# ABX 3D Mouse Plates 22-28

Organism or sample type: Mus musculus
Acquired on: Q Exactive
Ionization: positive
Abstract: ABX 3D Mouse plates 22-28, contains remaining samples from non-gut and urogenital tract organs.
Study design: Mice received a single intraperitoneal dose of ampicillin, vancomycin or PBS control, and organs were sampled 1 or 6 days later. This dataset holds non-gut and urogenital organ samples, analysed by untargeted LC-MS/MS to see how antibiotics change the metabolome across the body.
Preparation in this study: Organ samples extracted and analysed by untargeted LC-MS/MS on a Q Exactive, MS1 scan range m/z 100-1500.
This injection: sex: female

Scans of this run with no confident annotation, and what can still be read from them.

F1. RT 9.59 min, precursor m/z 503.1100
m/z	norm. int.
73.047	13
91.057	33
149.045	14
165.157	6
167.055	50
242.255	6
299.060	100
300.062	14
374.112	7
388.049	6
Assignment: Reads as siloxane background ion.

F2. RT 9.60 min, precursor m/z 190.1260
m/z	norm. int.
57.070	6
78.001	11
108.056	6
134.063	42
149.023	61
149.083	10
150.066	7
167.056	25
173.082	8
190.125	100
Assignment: Ion C9H20NOS+, likely [M+H]+ of C9H19NOS; structure open.

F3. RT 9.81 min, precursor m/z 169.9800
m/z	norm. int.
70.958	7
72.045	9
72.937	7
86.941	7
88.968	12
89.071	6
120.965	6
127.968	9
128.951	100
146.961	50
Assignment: Reads as inorganic or metal-containing ion.
